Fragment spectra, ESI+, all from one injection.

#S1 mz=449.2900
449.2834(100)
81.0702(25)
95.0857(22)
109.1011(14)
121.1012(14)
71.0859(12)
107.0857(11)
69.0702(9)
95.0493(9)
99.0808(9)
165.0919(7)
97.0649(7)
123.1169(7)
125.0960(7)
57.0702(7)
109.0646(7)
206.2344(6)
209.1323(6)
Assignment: Small ions: 125.0960 C8H13O+, 123.1169 C9H15+, 121.1012 C9H13+, 109.1011 C8H13+, 109.0646 C7H9O+, 107.0857 C8H11+, 99.0808 C6H11O+, 97.0649 C6H9O+, 95.0857 C7H11+, 95.0493 C6H7O+, 81.0702 C6H9+, 71.0859 C5H11+, 69.0702 C5H9+, 57.0702 C4H9+. Ranked ion formulas (unconfirmed): C26H41O6+ (80% of fragment height); C27H37N4O2+ (84% of fragment height). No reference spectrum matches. Eluted at 433 s.

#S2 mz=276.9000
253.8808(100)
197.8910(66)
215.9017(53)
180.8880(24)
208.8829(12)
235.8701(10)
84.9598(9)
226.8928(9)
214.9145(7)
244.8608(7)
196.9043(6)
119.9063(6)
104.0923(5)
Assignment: Reads as inorganic or metal-containing ion. Eluted at 725 s.

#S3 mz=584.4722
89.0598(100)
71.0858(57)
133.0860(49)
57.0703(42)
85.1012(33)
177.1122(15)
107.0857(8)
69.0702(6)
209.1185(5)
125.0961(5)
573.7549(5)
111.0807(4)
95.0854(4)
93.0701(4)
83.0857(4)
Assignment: Tentatively CCCCCCCCCCCCCCOCCOCCOCCOCCOCCOCCOCCOCCO or a related isomer (C30H62O9, [M+NH4]+). Eluted at 435 s.
Fragment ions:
- 177.1122: C8H17O4+
- 133.0860: C6H13O3+
- 125.0961: C8H13O+
- 111.0807: C7H11O+
- 107.0857: C8H11+
- 95.0854: C7H11+
- 93.0701: C7H9+
- 89.0598: C4H9O2+
- 85.1012: C6H13+
- 83.0857: C6H11+
- 71.0858: C5H11+
- 69.0702: C5H9+
- 57.0703: C4H9+
Chance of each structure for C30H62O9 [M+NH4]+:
- CCCCCCCCCCCCCCOCCOCCOCCOCCOCCOCCOCCOCCO, p=0.59
- other, p=0.41

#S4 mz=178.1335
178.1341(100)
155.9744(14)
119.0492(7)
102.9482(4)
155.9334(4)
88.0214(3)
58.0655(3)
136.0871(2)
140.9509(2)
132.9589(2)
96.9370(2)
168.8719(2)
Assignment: Neutral losses: C3H6 to 136.0871. Small ions: 136.0871 C7H10N3+, 58.0655 C3H8N+. No formula scored well. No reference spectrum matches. Eluted at 545 s.

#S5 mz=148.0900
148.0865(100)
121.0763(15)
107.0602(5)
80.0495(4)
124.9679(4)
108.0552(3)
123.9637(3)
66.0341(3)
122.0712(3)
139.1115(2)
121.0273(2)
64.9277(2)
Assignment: No formula scored well. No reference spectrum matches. Eluted at 703 s.

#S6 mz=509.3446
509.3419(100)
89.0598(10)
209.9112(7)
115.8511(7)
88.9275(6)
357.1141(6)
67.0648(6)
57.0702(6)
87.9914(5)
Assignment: Composition C27H50NaO7+; not identified further. A better scan would help confirm this. Eluted at 495 s.

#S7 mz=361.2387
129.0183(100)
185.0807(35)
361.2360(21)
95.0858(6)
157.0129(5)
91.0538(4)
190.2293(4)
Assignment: Small ions: 129.0183 C5H5O4+, 95.0858 C7H11+. No formula scored well. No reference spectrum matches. Eluted at 439 s.

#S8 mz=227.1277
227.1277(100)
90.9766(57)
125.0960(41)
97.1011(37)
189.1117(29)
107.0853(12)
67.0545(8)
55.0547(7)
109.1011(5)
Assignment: Composition C12H19O4+; not identified further. Eluted at 503 s.
Fragment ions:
- 227.1277: C12H19O4+ (precursor)
- 189.1117: C9H17O4+
- 125.0960: C8H13O+
- 109.1011: C8H13+
- 107.0853: C8H11+
- 97.1011: C7H13+
- 67.0545: C5H7+
- 55.0547: C4H7+

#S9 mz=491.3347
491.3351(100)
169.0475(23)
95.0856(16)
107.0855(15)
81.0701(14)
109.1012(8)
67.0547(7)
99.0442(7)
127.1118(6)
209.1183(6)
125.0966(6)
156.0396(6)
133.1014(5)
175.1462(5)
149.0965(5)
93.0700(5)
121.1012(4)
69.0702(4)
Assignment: Small ions: 149.0965 C10H13O+, 133.1014 C10H13+, 127.1118 C8H15O+, 121.1012 C9H13+, 109.1012 C8H13+, 107.0855 C8H11+, 99.0442 C5H7O2+, 95.0856 C7H11+, 93.0700 C7H9+, 81.0701 C6H9+, 69.0702 C5H9+, 67.0547 C5H7+. No formula scored well. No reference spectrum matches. Eluted at 437 s.

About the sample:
Species: Homo sapiens
Mass spectrometer: Q Exactive
Preparation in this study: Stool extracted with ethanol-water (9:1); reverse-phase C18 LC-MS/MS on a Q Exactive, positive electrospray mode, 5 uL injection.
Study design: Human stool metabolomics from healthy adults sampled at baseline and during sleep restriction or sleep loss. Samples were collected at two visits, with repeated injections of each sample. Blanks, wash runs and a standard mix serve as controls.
Sample: treatment: baseline (normal sleep); extract: ethanol-water (9:1); time: visit 2; material: stool; method: C18 reverse phase, positive mode, Q Exactive
Project: ONR Primary - Stool
MassIVE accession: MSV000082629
